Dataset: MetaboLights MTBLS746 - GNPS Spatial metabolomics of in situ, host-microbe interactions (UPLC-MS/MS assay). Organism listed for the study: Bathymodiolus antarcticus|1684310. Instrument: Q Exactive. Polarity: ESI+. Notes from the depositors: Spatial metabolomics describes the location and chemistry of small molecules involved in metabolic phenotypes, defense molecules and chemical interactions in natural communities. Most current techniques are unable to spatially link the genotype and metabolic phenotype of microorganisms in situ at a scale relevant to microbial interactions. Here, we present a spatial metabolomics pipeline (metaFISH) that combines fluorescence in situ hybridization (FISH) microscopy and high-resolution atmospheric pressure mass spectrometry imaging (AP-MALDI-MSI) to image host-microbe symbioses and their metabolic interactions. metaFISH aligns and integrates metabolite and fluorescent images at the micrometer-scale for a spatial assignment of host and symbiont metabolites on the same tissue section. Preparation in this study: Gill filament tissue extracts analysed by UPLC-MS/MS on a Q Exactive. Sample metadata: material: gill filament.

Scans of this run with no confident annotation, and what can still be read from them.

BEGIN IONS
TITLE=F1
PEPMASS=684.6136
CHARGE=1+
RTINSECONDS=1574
57.0707 66 C4H9+
67.0549 19 C5H7+
71.0862 54 C5H11+
81.0704 39 C6H9+
83.0861 28 C6H11+
85.1017 46 C6H13+
95.0860 73 C7H11+
97.1016 23 C7H13+
109.1015 57 C8H13+
123.1170 23 C9H15+
127.1118 14 C8H15O+
155.1431 19 C10H19O+
183.1744 52 C12H23O+
211.2057 24 C14H27O+
411.3462 32
439.3779 87
467.4091 100
495.4404 24
END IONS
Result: Ion formula C41H82NO6+; adduct and structure open. Class: Glycerolipids.

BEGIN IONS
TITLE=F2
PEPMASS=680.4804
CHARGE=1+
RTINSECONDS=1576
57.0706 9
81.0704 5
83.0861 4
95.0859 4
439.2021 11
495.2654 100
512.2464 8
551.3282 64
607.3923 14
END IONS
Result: Best ion formula, uncertain: C42H67NO4P+. Another ion of the same compound would help confirm this.

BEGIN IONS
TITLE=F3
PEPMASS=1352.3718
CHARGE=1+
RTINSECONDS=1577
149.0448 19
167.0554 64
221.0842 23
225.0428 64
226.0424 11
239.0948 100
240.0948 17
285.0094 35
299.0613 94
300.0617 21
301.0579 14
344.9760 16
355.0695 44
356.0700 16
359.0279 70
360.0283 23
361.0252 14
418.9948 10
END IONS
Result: Likely siloxane background ion.

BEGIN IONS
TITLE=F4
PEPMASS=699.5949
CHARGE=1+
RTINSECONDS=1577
57.0707 37 C4H9+
69.0705 7 C5H9+
71.0862 40 C5H11+
73.0290 16 C3H5O2+
77.0061 6 C2H5OS+
83.0861 8 C6H11+
85.1017 29 C6H13+
97.1016 11 C7H13+
99.1172 4 C7H15+
105.0008 100 C3H5O2S+
111.1171 6 C8H15+
123.0112 6 C3H7O3S+
END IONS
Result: Best ion formula, uncertain: C42H83O5S+.

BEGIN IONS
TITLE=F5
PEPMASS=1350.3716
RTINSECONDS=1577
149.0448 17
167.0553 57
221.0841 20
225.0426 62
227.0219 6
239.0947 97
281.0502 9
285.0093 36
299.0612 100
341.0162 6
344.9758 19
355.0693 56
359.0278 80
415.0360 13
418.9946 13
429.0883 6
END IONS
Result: Likely siloxane background ion.

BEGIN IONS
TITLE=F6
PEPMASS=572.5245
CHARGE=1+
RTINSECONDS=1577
55.0551 49 C4H7+
57.0707 72 C4H9+
66.9204 25
67.0550 79 C5H7+
69.0706 42 C5H9+
71.0862 53 C5H11+
81.0705 64 C6H9+
83.0497 27 C5H7O+
83.0861 62 C6H11+
85.1017 28 C6H13+
95.0860 87 C7H11+
97.1015 48 C7H13+
101.0600 100 C5H9O2+
109.1015 81 C8H13+
113.0599 36 C6H9O2+
123.1170 29 C9H15+
125.0963 24 C8H13O+
173.1172 30 C9H17O3+
END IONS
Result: Best ion formula, uncertain: C34H70NO5+.

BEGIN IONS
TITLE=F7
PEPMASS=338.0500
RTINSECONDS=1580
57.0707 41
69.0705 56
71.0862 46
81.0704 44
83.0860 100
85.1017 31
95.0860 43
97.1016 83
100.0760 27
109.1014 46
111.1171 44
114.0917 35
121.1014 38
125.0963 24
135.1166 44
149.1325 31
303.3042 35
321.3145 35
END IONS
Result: By mass alone: 125.0963 C8H13O+, 121.1014 C9H13+, 114.0917 C6H12NO+, 111.1171 C8H15+, 109.1014 C8H13+, 100.0760 C5H10NO+, 97.1016 C7H13+, 95.0860 C7H11+, 85.1017 C6H13+, 83.0860 C6H11+, 81.0704 C6H9+, 71.0862 C5H11+, 69.0705 C5H9+. Tentative formulas, best first: C17H15Cl2FNO+ (76% of fragment height). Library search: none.

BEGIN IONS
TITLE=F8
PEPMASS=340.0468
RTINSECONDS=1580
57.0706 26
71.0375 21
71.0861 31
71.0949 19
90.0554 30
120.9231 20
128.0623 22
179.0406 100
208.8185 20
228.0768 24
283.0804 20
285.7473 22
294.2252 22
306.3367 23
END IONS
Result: By mass alone: 90.0554 C3H8NO2+, 71.0861 C5H11+. No confident formula. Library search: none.

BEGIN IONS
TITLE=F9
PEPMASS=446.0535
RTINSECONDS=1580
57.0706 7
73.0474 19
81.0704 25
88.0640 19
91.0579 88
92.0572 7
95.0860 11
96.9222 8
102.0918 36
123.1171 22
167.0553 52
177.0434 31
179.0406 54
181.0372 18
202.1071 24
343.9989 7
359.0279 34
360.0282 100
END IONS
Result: By mass alone: 123.1171 C9H15+, 102.0918 C5H12NO+, 95.0860 C7H11+, 81.0704 C6H9+. Tentative formulas, best first: C20H16NO9S+ (67% of fragment height). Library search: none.

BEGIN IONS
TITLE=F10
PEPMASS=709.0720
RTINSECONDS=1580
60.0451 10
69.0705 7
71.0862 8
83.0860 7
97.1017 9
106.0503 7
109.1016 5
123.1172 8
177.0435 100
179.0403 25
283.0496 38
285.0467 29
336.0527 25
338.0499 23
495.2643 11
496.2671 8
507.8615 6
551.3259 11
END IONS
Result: By mass alone: 123.1172 C9H15+, 109.1016 C8H13+, 106.0503 C3H8NO3+, 97.1017 C7H13+, 83.0860 C6H11+, 71.0862 C5H11+, 69.0705 C5H9+. No confident formula. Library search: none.

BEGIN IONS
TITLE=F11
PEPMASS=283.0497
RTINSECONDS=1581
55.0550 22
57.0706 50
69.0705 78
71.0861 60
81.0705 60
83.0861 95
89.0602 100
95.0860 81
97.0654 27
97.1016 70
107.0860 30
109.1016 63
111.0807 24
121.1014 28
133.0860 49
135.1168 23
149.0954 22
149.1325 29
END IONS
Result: By mass alone: 133.0860 C6H13O3+, 111.0807 C7H11O+, 107.0860 C8H11+, 97.1016 C7H13+, 97.0654 C6H9O+, 95.0860 C7H11+, 89.0602 C4H9O2+, 83.0861 C6H11+, 81.0705 C6H9+, 71.0861 C5H11+, 69.0705 C5H9+. Often a marker: 133.0860 (polyethylene glycol unit), 89.0602 (polyethylene glycol unit); isomers are possible. Tentative formulas, best first: C9H17O6P2+ (77% of fragment height). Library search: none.

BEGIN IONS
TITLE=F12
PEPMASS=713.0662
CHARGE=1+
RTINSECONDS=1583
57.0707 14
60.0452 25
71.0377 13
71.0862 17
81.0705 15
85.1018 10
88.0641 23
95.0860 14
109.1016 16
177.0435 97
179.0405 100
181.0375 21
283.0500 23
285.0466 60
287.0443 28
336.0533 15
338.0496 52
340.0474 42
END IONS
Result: By mass alone: 109.1016 C8H13+, 95.0860 C7H11+, 85.1018 C6H13+, 81.0705 C6H9+, 71.0862 C5H11+. No confident formula. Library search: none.

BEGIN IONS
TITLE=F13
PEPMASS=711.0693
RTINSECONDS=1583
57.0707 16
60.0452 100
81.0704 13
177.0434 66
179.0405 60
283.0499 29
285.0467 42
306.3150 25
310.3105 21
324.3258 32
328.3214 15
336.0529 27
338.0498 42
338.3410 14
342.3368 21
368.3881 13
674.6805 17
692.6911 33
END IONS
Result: By mass alone: 81.0704 C6H9+. No confident formula. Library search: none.

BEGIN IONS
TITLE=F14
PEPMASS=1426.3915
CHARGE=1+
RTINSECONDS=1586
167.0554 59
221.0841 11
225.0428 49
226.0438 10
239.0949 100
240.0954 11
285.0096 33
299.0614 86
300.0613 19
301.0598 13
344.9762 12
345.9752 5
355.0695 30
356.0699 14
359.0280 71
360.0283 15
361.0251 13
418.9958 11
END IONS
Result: Likely siloxane background ion.

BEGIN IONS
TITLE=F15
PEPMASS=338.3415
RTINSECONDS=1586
57.0707 72 C4H9+
69.0706 60 C5H9+
71.0862 46 C5H11+
81.0705 50 C6H9+
83.0861 99 C6H11+
95.0860 64 C7H11+
97.1016 100 C7H13+
100.0761 33 C5H10NO+
109.1015 41 C8H13+
111.1171 57 C8H15+
114.0916 37 C6H12NO+
121.1014 38 C9H13+
128.1072 27 C7H14NO+
135.1169 52 C10H15+
149.1326 31 C11H17+
303.3046 55 C22H39+ loss of H2O + NH3
321.3145 39
338.3413 69 C22H44NO+ (precursor)
END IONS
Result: Ion C22H44NO+, likely [M+H]+ of C22H43NO; structure open. Class: Fatty Acyls.
